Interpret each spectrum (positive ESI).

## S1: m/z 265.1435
[95.050 136 "C6H7O+" / 95.086 75 "C7H11+" / 107.086 74 "C8H11+" / 109.065 71 "C7H9O+" / 109.102 73 "C8H13+" / 119.086 96 "C9H11+" / 121.029 120 "C7H5O2+" / 121.065 85 "C8H9O+" / 121.101 90 "C9H13+" / 135.081 102 "C9H11O+" / 137.096 73 "C9H13O+" / 145.101 118 "C11H13+" / 149.060 957 "C9H9O2+" / 149.096 85 "C10H13O+" / 173.096 87 "C12H13O+ (loss of C3H8O3)" / 173.133 139 "C13H17+ (loss of C2H4O4)" / 177.091 89 "C11H13O2+ (loss of C4H8O2)" / 187.112 71 "C13H15O+ (loss of C2H6O3)" / 187.148 77 "C14H19+ (loss of CH2O4)" / 191.107 81 "C12H15O2+ (loss of C3H6O2)" / 191.143 75 "C13H19O+ (loss of C2H2O3)" / 205.122 999 "C13H17O2+ (loss of C2H4O2)" / 205.158 137 / 215.143 107 / 219.175 89 / 233.117 990 "C14H17O3+ (loss of CH4O)" / 233.153 460 / 247.169 141]
Interpretation: Composition C15H21O4+; not identified further. A better scan would help confirm this. Confidence 0.96. Retention time: 579 s.

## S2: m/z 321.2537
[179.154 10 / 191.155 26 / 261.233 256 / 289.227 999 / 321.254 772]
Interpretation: Likely formula C19H32N2O2 ([M+H]+, ion C19H33N2O2+). Retention time: 597 s.

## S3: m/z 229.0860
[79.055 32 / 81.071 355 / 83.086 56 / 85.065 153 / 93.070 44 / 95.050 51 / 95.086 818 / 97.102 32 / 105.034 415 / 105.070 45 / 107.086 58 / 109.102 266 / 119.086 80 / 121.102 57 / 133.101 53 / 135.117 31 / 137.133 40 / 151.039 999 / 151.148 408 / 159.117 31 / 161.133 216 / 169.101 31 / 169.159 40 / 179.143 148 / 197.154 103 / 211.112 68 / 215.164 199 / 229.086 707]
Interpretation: Likely formula C14H12O3 ([M+H]+, ion C14H13O3+). Retention time: 599 s.

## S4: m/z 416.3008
[81.071 999 "C6H9+" / 83.086 410 "C6H11+" / 91.055 219 "C7H7+" / 93.070 335 "C7H9+" / 95.086 975 "C7H11+" / 97.102 324 "C7H13+" / 105.070 286 "C8H9+" / 107.086 530 "C8H11+" / 109.102 880 "C8H13+" / 119.086 313 "C9H11+" / 121.102 432 "C9H13+" / 123.117 516 "C9H15+" / 133.101 939 "C10H13+" / 135.117 304 "C10H15+" / 147.117 343 "C11H15+" / 149.133 250 "C11H17+" / 151.112 778 "C10H15O+" / 161.133 312 "C12H17+" / 175.148 233 "C13H19+" / 183.138 376 "C11H19O2+" / 245.226 688 / 263.237 567 "C18H31O+" / 280.264 423 "C18H34NO+" / 289.215 217 / 297.279 722 "C19H37O2+" / 307.226 205 / 317.211 222 / 335.222 549 "C20H31O4+ (loss of C2H11NO2)"]
Interpretation: Ion formula probably C22H42NO6+. Confidence 0.58. Retention time: 627 s.

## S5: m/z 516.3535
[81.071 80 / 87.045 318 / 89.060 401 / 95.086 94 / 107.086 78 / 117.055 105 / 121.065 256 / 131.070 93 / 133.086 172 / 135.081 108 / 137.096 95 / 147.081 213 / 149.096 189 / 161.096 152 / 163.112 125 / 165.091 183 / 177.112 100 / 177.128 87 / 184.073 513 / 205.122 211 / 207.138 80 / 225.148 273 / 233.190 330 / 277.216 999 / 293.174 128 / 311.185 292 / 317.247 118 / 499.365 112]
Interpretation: By mass alone: 149.096 C10H13O+, 147.081 C10H11O+, 137.096 C9H13O+, 135.081 C9H11O+, 133.086 C6H13O3+, 131.070 C6H11O3+, 121.065 C8H9O+, 117.055 C5H9O3+, 107.086 C8H11+, 95.086 C7H11+, 89.060 C4H9O2+, 87.045 C4H7O2+, 81.071 C6H9+. Retention time: 643 s.

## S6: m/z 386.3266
[81.071 602 "C6H9+" / 83.086 247 "C6H11+" / 93.070 156 "C7H9+" / 95.086 848 "C7H11+" / 97.102 226 "C7H13+" / 105.070 117 "C8H9+" / 107.086 173 "C8H11+" / 109.102 750 "C8H13+" / 119.086 109 "C9H11+" / 121.102 350 "C9H13+" / 123.117 338 "C9H15+" / 133.101 162 "C10H13+" / 135.117 322 "C10H15+" / 137.132 174 "C10H17+" / 147.117 163 "C11H15+" / 149.133 245 "C11H17+" / 161.132 130 "C12H17+" / 163.148 168 "C12H19+" / 175.148 107 "C13H19+" / 177.164 180 "C13H21+" / 191.179 105 / 229.180 178 "C13H25O3+" / 273.258 327 "C20H33+" / 281.247 169 / 291.268 787 / 301.251 193 / 319.263 548 / 337.274 999]
Interpretation: Likely formula C22H40O4 ([M+NH4]+, ion C22H44NO4+). Likely class: Fatty Acyls. Confidence 0.99. Retention time: 650 s.

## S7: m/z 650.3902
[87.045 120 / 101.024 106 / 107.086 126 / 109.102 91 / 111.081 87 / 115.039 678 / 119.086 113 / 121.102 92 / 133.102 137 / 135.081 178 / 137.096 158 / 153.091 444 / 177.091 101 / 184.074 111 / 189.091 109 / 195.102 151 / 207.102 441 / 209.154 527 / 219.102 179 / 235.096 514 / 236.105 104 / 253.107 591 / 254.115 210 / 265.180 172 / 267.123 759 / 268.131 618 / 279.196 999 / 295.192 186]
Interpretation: By mass alone: 137.096 C9H13O+, 135.081 C9H11O+, 133.102 C10H13+, 121.102 C9H13+, 119.086 C9H11+, 115.039 C5H7O3+, 111.081 C7H11O+, 109.102 C8H13+, 107.086 C8H11+, 101.024 C4H5O3+, 87.045 C4H7O2+. Retention time: 654 s.

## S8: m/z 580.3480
[95.086 16 / 119.086 12 / 135.117 14 / 151.039 15 / 161.096 19 / 163.112 11 / 179.034 11 / 181.122 329 "C11H17O2+" / 189.091 23 / 191.107 12 / 207.102 72 "C12H15O3+" / 235.097 260 "C13H15O4+" / 237.149 13 / 245.153 15 / 249.112 78 "C14H17O4+" / 253.107 89 "C13H17O5+" / 267.123 999 "C14H19O5+" / 277.180 125 "C17H25O3+"]
Interpretation: Ion formula probably C31H50NO9+. Another ion of the same compound would help confirm this. Confidence 0.76. Retention time: 659 s.

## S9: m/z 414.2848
[81.070 203 "C6H9+" / 87.045 206 "C4H7O2+" / 93.070 77 "C7H9+" / 95.086 271 "C7H11+" / 107.086 118 "C8H11+" / 109.102 226 "C8H13+" / 115.039 999 "C5H7O3+" / 121.101 166 "C9H13+" / 123.118 126 "C9H15+" / 125.097 115 "C8H13O+" / 135.117 97 "C10H15+" / 137.060 92 "C8H9O2+" / 139.075 80 "C8H11O2+" / 149.096 202 "C10H13O+" / 161.133 82 "C12H17+" / 165.091 201 "C10H13O2+" / 175.076 95 "C11H11O2+" / 177.091 231 "C11H13O2+" / 179.107 87 "C11H15O2+" / 193.087 192 "C11H13O3+" / 207.101 292 / 210.162 336 / 221.153 83 / 235.096 128 / 267.123 300 / 305.248 94 "C20H33O2+" / 347.296 88 / 365.306 181]
Interpretation: Ion formula probably C22H40NO6+. Confidence 0.56. Retention time: 661 s.

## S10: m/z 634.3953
[149.097 34 / 153.055 33 / 161.096 50 "C11H13O+" / 163.112 24 / 175.111 49 "C12H15O+" / 181.050 89 "C9H9O4+" / 191.107 135 "C12H15O2+" / 201.091 25 / 207.138 52 "C13H19O2+" / 209.117 385 "C12H17O3+" / 215.143 27 / 219.102 86 "C13H15O3+" / 229.159 50 "C16H21O+" / 237.112 999 "C13H17O4+" / 247.170 38 / 249.148 61 / 251.128 35 / 255.124 27 / 257.153 38 / 265.180 40 / 275.164 95 / 279.196 44 "C17H27O3+" / 289.181 49 "C18H25O3+" / 293.175 373 "C17H25O4+" / 307.191 55 "C18H27O4+" / 311.186 79 "C17H27O5+" / 585.342 65 / 617.370 60 "C35H53O9+ (loss of NH3)"]
Interpretation: Likely formula C35H52O9 ([M+NH4]+, ion C35H56NO9+). Confidence 0.84. Retention time: 663 s.

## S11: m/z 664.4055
[115.039 155 "C5H7O3+" / 133.101 21 / 151.039 26 / 161.096 41 "C11H13O+" / 163.112 18 / 173.096 40 "C12H13O+" / 177.091 21 / 189.091 23 / 191.107 145 "C12H15O2+" / 201.091 28 / 207.102 97 "C12H15O3+" / 215.143 24 / 219.102 296 "C13H15O3+" / 229.159 55 "C16H21O+" / 233.118 25 / 235.097 279 "C13H15O4+" / 239.127 34 / 247.169 420 "C16H23O2+" / 249.112 77 "C14H17O4+" / 251.128 87 "C14H19O4+" / 253.107 75 "C13H17O5+" / 257.155 34 / 267.123 999 "C14H19O5+" / 275.164 313 "C17H23O3+" / 277.180 108 "C17H25O3+" / 279.195 25 / 289.179 22 / 307.190 339 "C18H27O4+"]
Interpretation: Ion formula probably C36H58NO10+. Confidence 0.54. Retention time: 665 s.

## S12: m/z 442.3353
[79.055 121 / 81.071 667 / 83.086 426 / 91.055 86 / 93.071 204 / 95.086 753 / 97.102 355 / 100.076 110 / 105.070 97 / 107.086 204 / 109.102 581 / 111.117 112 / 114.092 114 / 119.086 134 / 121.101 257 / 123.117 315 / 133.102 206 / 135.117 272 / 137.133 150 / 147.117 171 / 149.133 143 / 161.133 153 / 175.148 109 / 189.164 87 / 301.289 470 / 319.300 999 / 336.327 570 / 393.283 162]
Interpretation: Formula candidates: C25H48NO3S+ (score 0.72, explains 92%). If right, neutral C25H47NO3S, [M+H]+. Assuming C25H48NO3S+: main product ions: 393.283 C24H41O2S+, 336.327 C22H42NO+, 319.300 C22H39O+, 301.289 C22H37+, 189.164 C14H21+, 175.148 C13H19+, 161.133 C12H17+, 149.133 C11H17+, 147.117 C11H15+, 137.133 C10H17+, 135.117 C10H15+, 133.102 C10H13+, 123.117 C9H15+, 121.101 C9H13+, 119.086 C9H11+, 114.092 C6H12NO+, 111.117 C8H15+, 109.102 C8H13+, 107.086 C8H11+, 105.070 C8H9+, 100.076 C5H10NO+, 97.102 C7H13+, 95.086 C7H11+, 93.071 C7H9+, 91.055 C7H7+, 83.086 C6H11+, 81.071 C6H9+, 79.055 C6H7+. Retention time: 683 s.

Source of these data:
Source given for the study: environmental samples
MS platform: Q Exactive
Preparation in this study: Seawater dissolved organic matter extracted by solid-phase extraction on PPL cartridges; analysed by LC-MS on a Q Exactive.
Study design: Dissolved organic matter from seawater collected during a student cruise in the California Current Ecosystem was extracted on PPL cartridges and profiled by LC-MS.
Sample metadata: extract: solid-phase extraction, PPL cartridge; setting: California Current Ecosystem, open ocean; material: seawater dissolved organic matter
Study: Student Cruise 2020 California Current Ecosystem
